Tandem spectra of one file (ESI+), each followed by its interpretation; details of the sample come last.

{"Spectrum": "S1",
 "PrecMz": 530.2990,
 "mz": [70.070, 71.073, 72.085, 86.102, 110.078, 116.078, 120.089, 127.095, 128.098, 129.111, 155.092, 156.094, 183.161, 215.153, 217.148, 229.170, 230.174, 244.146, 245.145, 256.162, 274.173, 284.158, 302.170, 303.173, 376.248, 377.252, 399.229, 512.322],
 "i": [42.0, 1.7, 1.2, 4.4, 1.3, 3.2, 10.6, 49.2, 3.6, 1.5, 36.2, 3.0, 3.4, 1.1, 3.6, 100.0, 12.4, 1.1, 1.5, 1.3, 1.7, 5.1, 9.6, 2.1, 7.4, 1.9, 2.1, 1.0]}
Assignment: Ion formula C27H40N5O6+; adduct and structure open. This scan alone may not settle the call. Retention 322 s.

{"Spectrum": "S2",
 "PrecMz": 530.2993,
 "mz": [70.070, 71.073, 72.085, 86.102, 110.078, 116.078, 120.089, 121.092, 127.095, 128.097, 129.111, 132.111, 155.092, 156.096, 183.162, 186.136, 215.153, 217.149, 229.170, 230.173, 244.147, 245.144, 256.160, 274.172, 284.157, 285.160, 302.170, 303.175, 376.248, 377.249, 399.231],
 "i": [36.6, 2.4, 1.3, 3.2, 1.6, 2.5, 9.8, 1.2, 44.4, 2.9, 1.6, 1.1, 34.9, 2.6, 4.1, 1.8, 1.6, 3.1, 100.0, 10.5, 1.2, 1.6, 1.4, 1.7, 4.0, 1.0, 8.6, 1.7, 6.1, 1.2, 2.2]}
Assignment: Ion formula C27H40N5O6+; adduct and structure open. This scan alone may not settle the call. Retention 324 s.

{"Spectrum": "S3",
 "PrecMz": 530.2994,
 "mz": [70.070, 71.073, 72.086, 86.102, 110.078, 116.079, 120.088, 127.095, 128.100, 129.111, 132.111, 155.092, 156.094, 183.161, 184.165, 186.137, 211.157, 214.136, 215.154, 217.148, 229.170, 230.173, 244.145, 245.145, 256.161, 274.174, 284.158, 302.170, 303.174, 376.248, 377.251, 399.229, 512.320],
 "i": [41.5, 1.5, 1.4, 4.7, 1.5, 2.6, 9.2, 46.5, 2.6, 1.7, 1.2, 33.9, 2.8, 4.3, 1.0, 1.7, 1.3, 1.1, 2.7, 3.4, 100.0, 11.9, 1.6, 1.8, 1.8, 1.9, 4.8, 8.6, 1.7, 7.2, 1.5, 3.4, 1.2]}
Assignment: Ion formula C27H40N5O6+; adduct and structure open. This scan alone may not settle the call. Retention 325 s.

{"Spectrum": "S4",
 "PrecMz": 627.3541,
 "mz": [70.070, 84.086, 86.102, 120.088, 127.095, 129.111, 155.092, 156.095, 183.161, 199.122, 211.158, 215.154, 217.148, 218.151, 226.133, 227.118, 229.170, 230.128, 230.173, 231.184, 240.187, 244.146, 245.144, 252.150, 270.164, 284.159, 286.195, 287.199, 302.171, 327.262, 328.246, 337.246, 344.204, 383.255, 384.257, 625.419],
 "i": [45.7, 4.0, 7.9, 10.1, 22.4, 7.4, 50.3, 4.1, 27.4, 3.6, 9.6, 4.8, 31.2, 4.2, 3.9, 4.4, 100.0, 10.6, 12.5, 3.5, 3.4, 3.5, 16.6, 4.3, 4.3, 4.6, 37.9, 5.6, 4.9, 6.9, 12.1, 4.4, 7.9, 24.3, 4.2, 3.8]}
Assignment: Best ion formula, uncertain: C32H47N6O7+. This scan alone may not settle the call. Retention 326 s.

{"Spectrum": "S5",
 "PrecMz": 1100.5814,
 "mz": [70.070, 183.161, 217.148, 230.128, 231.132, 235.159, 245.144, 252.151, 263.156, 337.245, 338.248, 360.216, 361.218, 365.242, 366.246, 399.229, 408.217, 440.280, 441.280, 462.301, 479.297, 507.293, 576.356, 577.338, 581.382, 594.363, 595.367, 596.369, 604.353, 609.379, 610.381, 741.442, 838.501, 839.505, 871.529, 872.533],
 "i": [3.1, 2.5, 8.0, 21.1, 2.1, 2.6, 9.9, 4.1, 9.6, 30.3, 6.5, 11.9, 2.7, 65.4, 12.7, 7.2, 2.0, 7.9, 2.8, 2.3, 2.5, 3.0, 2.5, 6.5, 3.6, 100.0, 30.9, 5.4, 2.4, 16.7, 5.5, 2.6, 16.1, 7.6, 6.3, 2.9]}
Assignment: Ion formula C55H78N11O13+; adduct and structure open. This scan alone may not settle the call. (p = 0.96). Retention 326 s.
Peaks: 230.128 = C11H14N6+•; 252.151 = C16H18N3+; 263.156 = C18H19N2+; 337.245 = C14H33N4O5+; 360.216 = C17H26N7O2+; 365.242 = C16H29N8O2+

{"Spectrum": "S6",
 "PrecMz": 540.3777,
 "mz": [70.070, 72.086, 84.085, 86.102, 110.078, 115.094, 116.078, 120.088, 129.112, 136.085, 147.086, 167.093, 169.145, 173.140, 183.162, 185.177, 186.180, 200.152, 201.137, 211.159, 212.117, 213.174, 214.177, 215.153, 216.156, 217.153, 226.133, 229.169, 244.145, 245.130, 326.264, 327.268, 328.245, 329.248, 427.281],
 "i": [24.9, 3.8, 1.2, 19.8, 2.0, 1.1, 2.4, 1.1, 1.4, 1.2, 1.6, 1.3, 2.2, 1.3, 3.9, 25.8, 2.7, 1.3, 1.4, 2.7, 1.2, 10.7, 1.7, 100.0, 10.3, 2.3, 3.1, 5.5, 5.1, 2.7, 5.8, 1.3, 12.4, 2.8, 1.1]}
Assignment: Likely formula C27H49N5O6 ([M+H]+, ion C27H50N5O6+). This scan alone may not settle the call. (p = 0.90). Retention 327 s.
Peaks: 185.177 = C9H21N4+; 244.145 = C14H18N3O+

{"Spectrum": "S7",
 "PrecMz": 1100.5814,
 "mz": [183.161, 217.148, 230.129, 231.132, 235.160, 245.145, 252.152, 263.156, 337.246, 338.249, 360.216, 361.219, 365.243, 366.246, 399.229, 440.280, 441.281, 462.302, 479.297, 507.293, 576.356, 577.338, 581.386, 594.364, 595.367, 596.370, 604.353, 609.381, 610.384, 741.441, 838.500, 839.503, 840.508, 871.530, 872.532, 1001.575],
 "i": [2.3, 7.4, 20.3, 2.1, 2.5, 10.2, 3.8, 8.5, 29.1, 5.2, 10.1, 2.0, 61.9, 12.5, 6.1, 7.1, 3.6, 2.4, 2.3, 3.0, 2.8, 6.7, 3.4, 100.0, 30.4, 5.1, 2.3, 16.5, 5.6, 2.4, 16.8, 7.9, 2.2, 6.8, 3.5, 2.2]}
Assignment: Ion formula C55H78N11O13+; adduct and structure open. Class: Carboxylic acids and derivatives. This scan alone may not settle the call. (p = 0.96). Retention 327 s.
Peaks: 230.129 = C13H16N3O+; 360.216 = C17H26N7O2+; 365.243 = C16H29N8O2+; 399.229 = C23H31N2O4+; 440.280 = C27H38NO4+

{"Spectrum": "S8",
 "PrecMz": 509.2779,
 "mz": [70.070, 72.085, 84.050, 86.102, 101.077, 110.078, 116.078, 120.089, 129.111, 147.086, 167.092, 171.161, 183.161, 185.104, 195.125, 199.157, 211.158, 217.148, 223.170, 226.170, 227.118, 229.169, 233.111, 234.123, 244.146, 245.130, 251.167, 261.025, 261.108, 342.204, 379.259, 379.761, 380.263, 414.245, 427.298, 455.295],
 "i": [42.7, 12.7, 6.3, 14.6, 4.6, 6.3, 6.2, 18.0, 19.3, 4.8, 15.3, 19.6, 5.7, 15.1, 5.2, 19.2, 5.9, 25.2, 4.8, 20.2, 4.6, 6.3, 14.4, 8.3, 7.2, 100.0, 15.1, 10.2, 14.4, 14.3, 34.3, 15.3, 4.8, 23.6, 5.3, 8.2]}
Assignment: Low-mass fragments fit 171.161 C8H19N4+, 167.092 C6H15O5+. Formula: undetermined. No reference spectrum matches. Retention 328 s.

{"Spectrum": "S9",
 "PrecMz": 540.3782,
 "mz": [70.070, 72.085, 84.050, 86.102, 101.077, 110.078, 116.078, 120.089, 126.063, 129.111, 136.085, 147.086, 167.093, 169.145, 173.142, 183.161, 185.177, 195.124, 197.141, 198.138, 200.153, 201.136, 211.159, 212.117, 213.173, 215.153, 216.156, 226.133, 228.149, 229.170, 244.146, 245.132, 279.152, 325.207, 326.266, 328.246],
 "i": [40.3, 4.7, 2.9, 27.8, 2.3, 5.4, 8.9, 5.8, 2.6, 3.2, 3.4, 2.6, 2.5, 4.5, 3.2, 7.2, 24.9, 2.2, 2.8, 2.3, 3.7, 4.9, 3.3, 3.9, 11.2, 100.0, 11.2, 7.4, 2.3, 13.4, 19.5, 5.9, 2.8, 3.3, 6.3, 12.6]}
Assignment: Best ion formula, uncertain: C27H50N5O6+. This scan alone may not settle the call. (p = 0.59). Retention 329 s.
Peaks: 169.145 = C8H17N4+; 183.161 = C9H19N4+; 185.177 = C9H21N4+; 201.136 = C8H17N4O2+; 244.146 = C14H18N3O+; 245.132 = C19H17+

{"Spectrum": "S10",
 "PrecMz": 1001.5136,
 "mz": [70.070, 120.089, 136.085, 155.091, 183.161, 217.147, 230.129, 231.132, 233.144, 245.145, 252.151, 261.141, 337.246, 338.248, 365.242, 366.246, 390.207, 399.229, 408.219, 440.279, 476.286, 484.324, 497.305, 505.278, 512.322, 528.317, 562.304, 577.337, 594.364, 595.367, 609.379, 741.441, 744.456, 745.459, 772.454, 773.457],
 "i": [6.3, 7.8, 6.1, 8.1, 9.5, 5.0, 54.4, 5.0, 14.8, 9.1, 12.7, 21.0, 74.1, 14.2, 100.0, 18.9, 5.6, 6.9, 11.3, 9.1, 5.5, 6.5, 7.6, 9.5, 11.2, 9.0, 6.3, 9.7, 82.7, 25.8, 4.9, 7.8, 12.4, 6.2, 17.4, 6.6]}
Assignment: Likely formula C50H68N10O12 ([M+H]+, ion C50H69N10O12+). This scan alone may not settle the call. (p = 0.80). Retention 330 s.
Peaks: 183.161 = C9H19N4+; 230.129 = C13H16N3O+; 252.151 = C16H18N3+; 337.246 = C14H33N4O5+; 365.242 = C16H29N8O2+; 399.229 = C23H31N2O4+; 440.279 = C23H34N7O2+
Ranked candidates for C50H68N10O12 [M+H]+: CCC(C)C(NC(=O)C1CCCN1C(=O)CNC(=O)C1CCCN1C(=O)C(Cc1ccccc1)NC(=O)C1CCCN1C(=O)C(N)Cc1ccc(O)cc1)C(=O)N1CCCC1C(=O)NC(CC(N)=O)C(=O)O: 31%; something else: 69%

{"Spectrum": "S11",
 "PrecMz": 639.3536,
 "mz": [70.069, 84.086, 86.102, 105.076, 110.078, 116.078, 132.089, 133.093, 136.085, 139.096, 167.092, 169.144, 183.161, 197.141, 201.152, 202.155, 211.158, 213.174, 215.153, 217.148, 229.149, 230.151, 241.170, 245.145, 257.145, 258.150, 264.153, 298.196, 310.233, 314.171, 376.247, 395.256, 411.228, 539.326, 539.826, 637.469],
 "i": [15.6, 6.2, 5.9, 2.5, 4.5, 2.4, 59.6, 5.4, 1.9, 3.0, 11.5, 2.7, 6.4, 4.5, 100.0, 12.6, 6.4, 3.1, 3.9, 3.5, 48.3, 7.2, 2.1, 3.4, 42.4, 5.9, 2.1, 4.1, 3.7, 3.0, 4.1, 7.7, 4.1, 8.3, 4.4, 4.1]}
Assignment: Best ion formula, uncertain: C33H47N6O7+. This scan alone may not settle the call. (p = 0.70). Retention 330 s.
Peaks: 167.092 = C6H15O5+; 183.161 = C9H19N4+; 197.141 = C9H17N4O+; 201.152 = C14H19N+•; 257.145 = C7H21N4O6+; 411.228 = C24H31N2O4+

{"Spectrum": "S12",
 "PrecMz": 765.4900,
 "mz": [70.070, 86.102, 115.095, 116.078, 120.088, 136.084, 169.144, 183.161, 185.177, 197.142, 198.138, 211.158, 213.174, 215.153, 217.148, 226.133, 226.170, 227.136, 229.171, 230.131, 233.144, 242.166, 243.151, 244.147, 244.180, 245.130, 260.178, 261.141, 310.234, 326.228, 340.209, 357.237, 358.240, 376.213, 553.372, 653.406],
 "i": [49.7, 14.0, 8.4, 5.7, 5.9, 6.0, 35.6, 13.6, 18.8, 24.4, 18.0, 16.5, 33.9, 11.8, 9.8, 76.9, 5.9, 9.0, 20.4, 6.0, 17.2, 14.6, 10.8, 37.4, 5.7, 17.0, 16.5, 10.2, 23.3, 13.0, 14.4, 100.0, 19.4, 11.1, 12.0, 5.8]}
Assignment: Likely formula C37H64N8O9 ([M+H]+, ion C37H65N8O9+). This scan alone may not settle the call. (p = 0.72). Retention 332 s.
Peaks: 183.161 = C9H19N4+; 185.177 = C9H21N4+; 242.166 = C15H20N3+; 243.151 = C15H19N2O+; 244.147 = C16H20O2+•; 260.178 = C17H24O2+•; 310.234 = C13H32N3O5+; 340.209 = C13H30N3O7+; 357.237 = C14H29N8O3+; 553.372 = C27H49N6O6+; 653.406 = C35H53N6O6+ loss of C2H12N2O3

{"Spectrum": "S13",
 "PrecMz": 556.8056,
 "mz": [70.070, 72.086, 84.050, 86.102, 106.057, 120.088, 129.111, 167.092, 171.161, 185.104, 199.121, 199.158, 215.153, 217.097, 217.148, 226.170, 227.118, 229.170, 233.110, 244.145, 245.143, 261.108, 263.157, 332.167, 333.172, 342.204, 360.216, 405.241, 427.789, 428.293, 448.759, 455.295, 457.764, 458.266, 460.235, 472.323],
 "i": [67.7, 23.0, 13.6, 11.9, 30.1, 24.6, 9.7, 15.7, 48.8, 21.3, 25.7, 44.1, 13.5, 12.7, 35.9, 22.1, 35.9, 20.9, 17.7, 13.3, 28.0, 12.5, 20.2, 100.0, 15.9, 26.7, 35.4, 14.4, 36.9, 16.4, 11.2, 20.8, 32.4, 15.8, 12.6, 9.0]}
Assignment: Low-mass fragments fit 171.161 C8H19N4+, 167.092 C6H15O5+. Formula: undetermined. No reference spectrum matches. Retention 332 s.

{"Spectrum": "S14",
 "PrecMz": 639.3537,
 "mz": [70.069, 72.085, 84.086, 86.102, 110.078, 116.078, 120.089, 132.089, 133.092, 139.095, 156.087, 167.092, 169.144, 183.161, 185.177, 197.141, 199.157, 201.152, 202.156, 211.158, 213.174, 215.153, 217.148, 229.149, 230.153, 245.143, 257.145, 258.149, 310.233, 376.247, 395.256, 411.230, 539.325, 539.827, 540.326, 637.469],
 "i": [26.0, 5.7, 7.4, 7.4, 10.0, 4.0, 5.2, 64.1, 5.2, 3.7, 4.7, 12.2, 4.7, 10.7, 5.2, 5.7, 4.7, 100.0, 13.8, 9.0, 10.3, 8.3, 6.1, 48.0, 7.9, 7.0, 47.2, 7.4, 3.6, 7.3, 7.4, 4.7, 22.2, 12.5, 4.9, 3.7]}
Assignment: Best ion formula, uncertain: C33H47N6O7+. This scan alone may not settle the call. (p = 0.65). Retention 332 s.
Peaks: 167.092 = C6H15O5+; 183.161 = C9H19N4+; 185.177 = C9H21N4+; 197.141 = C9H17N4O+; 201.152 = C14H19N+•; 411.230 = C24H31N2O4+; 539.325 = C30H43N4O5+ loss of C3H4N2O2

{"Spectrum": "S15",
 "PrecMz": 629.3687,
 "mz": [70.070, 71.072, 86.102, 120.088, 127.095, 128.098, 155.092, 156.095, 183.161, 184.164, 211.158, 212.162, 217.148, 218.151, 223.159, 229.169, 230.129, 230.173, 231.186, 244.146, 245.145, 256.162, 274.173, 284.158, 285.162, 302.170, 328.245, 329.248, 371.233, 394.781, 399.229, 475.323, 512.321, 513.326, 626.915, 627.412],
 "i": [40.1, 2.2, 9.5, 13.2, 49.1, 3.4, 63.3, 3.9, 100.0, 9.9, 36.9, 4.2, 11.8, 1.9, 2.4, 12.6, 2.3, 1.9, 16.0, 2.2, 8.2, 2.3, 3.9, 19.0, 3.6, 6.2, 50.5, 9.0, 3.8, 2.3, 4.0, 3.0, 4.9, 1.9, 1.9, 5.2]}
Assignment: Best ion formula, uncertain: C32H49N6O7+. This scan alone may not settle the call. Retention 333 s.

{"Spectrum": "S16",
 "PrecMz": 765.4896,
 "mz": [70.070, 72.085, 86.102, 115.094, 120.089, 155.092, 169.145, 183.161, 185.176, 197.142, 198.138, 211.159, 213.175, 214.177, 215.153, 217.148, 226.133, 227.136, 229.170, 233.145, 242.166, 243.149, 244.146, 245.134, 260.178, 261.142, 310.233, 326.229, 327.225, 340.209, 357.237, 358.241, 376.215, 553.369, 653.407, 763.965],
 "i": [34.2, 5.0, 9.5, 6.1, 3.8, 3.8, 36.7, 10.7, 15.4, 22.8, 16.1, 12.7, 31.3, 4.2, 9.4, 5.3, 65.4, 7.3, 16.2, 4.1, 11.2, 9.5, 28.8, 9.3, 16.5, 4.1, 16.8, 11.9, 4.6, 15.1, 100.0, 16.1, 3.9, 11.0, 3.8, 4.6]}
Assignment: Likely formula C37H64N8O9 ([M+H]+, ion C37H65N8O9+). This scan alone may not settle the call. (p = 0.72). Retention 334 s.
Peaks: 169.145 = C8H17N4+; 183.161 = C9H19N4+; 185.176 = C9H21N4+; 242.166 = C15H20N3+; 243.149 = C15H19N2O+; 244.146 = C14H18N3O+; 245.134 = C19H17+; 260.178 = C17H24O2+•; 326.229 = C13H32N3O6+; 327.225 = C12H31N4O6+; 340.209 = C13H30N3O7+; 357.237 = C14H29N8O3+; 553.369 = C22H49N8O8+

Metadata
Organism: Burkholderia
MS platform: impact
Preparation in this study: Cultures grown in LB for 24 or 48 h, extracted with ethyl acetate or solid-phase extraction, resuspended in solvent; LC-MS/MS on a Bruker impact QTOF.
This injection: medium: LB; extract: solid-phase extraction; genotype: wild type; strain: Burkholderia cenocepacia J2315
Project: Burkholderia trimethoprim LB
Accession: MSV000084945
